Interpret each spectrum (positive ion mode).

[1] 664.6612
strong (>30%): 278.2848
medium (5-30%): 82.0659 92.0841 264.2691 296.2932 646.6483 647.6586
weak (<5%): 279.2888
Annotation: Tentatively the lipid Cer 43:1;O2 (C43H85NO3, [M+H]+). A better scan would help confirm this. Estimated probability 0.64. Elutes at 726 s.
Fragment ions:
  m/z 278.2848 C19H36N+
  m/z 264.2691 C18H34N+
  m/z 82.0659 C5H8N+

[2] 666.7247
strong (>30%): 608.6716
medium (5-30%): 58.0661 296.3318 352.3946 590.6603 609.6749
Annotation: Low-mass fragments fit 58.0661 C3H8N+. Formula candidates: C43H92N3O+ (81% of fragment height). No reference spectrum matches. Elutes at 714 s.

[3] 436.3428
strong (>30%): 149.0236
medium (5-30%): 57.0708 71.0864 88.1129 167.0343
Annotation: C26H46NO4+; most likely C26H42O4 as [M+NH4]+. No structure assigned. Estimated probability 0.92. Elutes at 722 s.
Fragment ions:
  m/z 167.0343 C8H7O4+
  m/z 149.0236 C8H5O3+
  m/z 71.0864 C5H11+
  m/z 57.0708 C4H9+
Ranked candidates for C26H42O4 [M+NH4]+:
  Dinonyl phthalate, CCCCCCCCCOC(=O)c1ccccc1C(=O)OCCCCCCCCC, p=0.11
  Octyl decyl phthalate, CCCCCCCCCCOC(=O)c1ccccc1C(=O)OCCCCCCCC, p=0.05
  1-O-heptyl 2-O-undecyl benzene-1,2-dicarboxylate, CCCCCCCCCCCOC(=O)c1ccccc1C(=O)OCCCCCCC, p=0.04
  bis(2-ethylheptyl) benzene-1,2-dicarboxylate, CCCCCC(CC)COC(=O)c1ccccc1C(=O)OCC(CC)CCCCC, p=0.03
  not listed, p=0.77

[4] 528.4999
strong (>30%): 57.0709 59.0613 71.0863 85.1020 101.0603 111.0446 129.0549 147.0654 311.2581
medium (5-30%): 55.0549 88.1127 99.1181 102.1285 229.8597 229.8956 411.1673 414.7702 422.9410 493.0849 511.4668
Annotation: C32H66NO4+; most likely C32H62O4 as [M+NH4]+. No structure assigned. Estimated probability 0.90. Elutes at 710 s.
Fragment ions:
  m/z 147.0654 C6H11O4+
  m/z 129.0549 C6H9O3+
  m/z 111.0446 C6H7O2+
  m/z 101.0603 C5H9O2+
  m/z 99.1181 C7H15+
  m/z 85.1020 C6H13+
  m/z 71.0863 C5H11+
  m/z 57.0709 C4H9+
  m/z 55.0549 C4H7+
Ranked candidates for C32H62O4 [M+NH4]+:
  bis(11-methyldodecyl) hexanedioate, CC(C)CCCCCCCCCCOC(=O)CCCCC(=O)OCCCCCCCCCCC(C)C, p=0.16
  ditridecyl hexanedioate, CCCCCCCCCCCCCOC(=O)CCCCC(=O)OCCCCCCCCCCCCC, p=0.12
  not listed, p=0.72

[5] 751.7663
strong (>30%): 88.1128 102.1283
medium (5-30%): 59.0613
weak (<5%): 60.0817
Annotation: Best ion formula, uncertain: C48H99N2O3+. A better scan would help confirm this. Estimated probability 0.69. Elutes at 720 s.
Fragment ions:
  m/z 102.1283 C6H16N+
  m/z 88.1128 C5H14N+
  m/z 60.0817 C3H10N+
  m/z 59.0613 C2H7N2+

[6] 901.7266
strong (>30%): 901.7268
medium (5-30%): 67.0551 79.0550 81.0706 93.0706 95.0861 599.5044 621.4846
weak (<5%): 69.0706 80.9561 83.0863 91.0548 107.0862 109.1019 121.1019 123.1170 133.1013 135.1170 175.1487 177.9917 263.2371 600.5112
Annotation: Best ion formula, uncertain: C57H98NaO6+. Elutes at 762 s.
Fragment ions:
  m/z 901.7268 C57H98NaO6+ precursor
  m/z 263.2371 C16H32NaO+
  m/z 175.1487 C13H19+
  m/z 135.1170 C10H15+
  m/z 133.1013 C10H13+
  m/z 123.1170 C9H15+
  m/z 121.1019 C9H13+
  m/z 109.1019 C8H13+
  m/z 107.0862 C8H11+
  m/z 95.0861 C7H11+
  m/z 93.0706 C7H9+
  m/z 91.0548 C7H7+
  m/z 83.0863 C6H11+
  m/z 81.0706 C6H9+
  m/z 79.0550 C6H7+
  m/z 69.0706 C5H9+
  m/z 67.0551 C5H7+

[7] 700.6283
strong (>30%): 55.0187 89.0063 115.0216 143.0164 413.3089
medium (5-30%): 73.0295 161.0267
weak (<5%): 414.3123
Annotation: Best ion formula, uncertain: C42H86NO4S+. Estimated probability 0.58. Elutes at 767 s.
Fragment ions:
  m/z 143.0164 C6H7O2S+
  m/z 115.0216 C5H7OS+
  m/z 89.0063 C3H5OS+
  m/z 73.0295 C3H5O2+
  m/z 55.0187 C3H3O+
Ranked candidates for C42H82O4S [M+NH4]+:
  CC(C)CCCCCCCCCCCCCCCOC(=O)CCSCCC(=O)OCCCCCCCCCCCCCCCC(C)C, p=0.20
  octadecyl 3-(3-octadecoxy-3-oxopropyl)sulfanylpropanoate, CCCCCCCCCCCCCCCCCCOC(=O)CCSCCC(=O)OCCCCCCCCCCCCCCCCCC, p=0.11
  CCCCCCCCC(CCCCCCCC)COC(=O)CCSCCC(=O)OCC(CCCCCCCC)CCCCCCCC, p=0.07
  not listed, p=0.62

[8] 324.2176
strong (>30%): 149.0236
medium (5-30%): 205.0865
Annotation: Tentatively 2-O-(3-methylbutyl) 1-O-pentyl benzene-1,2-dicarboxylate, CCCCCOC(=O)c1ccccc1C(=O)OCCC(C)C or a related isomer (C18H26O4, [M+NH4]+). Estimated probability 0.50. Elutes at 734 s.
Fragment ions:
  m/z 149.0236 C8H5O3+

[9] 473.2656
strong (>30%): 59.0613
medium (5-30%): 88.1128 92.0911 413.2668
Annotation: Low-mass fragments fit 88.1128 C5H14N+, 59.0613 C2H7N2+. Formula candidates: C26H37N2O6+ (75% of fragment height). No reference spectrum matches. Elutes at 728 s.

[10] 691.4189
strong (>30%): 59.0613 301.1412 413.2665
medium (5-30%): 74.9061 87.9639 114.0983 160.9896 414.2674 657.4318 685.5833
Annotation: C40H60NaO8+; most likely C40H60O8 as [M+Na]+. No structure assigned. Elutes at 703 s.

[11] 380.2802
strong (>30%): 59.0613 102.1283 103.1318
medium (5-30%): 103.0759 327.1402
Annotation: Best ion formula, uncertain: C22H38NO4+. A better scan would help confirm this. Estimated probability 0.80. Elutes at 751 s.
Fragment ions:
  m/z 103.0759 C5H11O2+
  m/z 102.1283 C6H16N+

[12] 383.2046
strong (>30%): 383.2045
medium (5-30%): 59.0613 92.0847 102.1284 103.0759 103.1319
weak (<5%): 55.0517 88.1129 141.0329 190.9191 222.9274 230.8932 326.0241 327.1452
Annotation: Ion formula C18H32NaO7+; adduct and structure open. This ion alone may not settle the call. Elutes at 772 s.

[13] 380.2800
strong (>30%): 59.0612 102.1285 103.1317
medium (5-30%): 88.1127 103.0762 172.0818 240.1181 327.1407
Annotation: Best ion formula, uncertain: C22H38NO4+. Much of the strong signal is not assigned to this ion. Elutes at 729 s.

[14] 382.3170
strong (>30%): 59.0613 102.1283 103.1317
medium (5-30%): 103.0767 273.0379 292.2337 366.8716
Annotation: Low-mass fragments fit 102.1283 C6H16N+, 59.0613 C2H7N2+. No formula scored well. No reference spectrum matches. Elutes at 738 s.

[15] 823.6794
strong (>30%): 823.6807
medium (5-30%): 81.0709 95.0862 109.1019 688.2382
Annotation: Best ion formula, uncertain: C51H92NaO6+. Elutes at 757 s.
Fragment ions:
  m/z 823.6807 C51H92NaO6+ precursor
  m/z 109.1019 C8H13+
  m/z 95.0862 C7H11+
  m/z 81.0709 C6H9+

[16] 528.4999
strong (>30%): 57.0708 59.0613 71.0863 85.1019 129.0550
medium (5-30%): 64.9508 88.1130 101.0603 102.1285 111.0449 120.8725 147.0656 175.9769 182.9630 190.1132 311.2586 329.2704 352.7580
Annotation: C32H66NO4+; most likely C32H62O4 as [M+NH4]+. No structure assigned. Likely class: Fatty Acyls. Estimated probability 0.91. Elutes at 759 s.
Fragment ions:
  m/z 329.2704 C19H37O4+
  m/z 147.0656 C6H11O4+
  m/z 129.0550 C6H9O3+
  m/z 111.0449 C6H7O2+
  m/z 101.0603 C5H9O2+
  m/z 85.1019 C6H13+
  m/z 71.0863 C5H11+
  m/z 57.0708 C4H9+
Ranked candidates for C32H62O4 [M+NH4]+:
  bis(11-methyldodecyl) hexanedioate, CC(C)CCCCCCCCCCOC(=O)CCCCC(=O)OCCCCCCCCCCC(C)C, p=0.16
  ditridecyl hexanedioate, CCCCCCCCCCCCCOC(=O)CCCCC(=O)OCCCCCCCCCCCCC, p=0.12
  not listed, p=0.72

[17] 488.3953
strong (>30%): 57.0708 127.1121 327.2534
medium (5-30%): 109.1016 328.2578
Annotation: Best ion formula, uncertain: C27H54NO6+. Elutes at 721 s.
Fragment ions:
  m/z 327.2534 C19H35O4+
  m/z 127.1121 C8H15O+
  m/z 109.1016 C8H13+
  m/z 57.0708 C4H9+

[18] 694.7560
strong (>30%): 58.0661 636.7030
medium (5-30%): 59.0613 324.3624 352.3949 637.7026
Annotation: Low-mass fragments fit 59.0613 C2H7N2+, 58.0661 C3H8N+. Formula candidates: C45H96N3O+ (69% of fragment height). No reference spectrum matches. Elutes at 736 s.

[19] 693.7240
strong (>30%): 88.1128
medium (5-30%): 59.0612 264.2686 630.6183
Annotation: Formula candidates: C45H93N2O2+ (52% of fragment height). If right, neutral C45H92N2O2, [M+H]+. Assuming C45H93N2O2+: peaks explained: 88.1128 C5H14N+, 59.0612 C2H7N2+. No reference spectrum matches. Elutes at 697 s.

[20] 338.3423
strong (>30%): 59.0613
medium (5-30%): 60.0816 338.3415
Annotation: Best ion formula, uncertain: C22H44NO+. The call may need more than this one scan. Much of the strong signal is not assigned to this ion. Elutes at 743 s.

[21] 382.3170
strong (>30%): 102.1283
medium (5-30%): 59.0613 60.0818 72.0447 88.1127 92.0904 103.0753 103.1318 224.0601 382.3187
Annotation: Low-mass fragments fit 102.1283 C6H16N+, 88.1127 C5H14N+, 72.0447 C3H6NO+, 59.0613 C2H7N2+. No formula scored well. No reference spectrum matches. Elutes at 702 s.

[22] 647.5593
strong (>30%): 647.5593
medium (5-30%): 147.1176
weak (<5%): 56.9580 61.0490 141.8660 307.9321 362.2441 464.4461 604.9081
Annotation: Ion formula C39H76NaO5+; adduct and structure open. A better scan would help confirm this. Elutes at 712 s.

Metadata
Species: Homo sapiens
Preparation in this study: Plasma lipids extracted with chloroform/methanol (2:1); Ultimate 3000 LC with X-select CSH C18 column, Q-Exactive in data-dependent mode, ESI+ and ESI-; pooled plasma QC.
Run details: material: plasma; method: positive mode (ESI+); extract: chloroform/methanol (2:1)
Title: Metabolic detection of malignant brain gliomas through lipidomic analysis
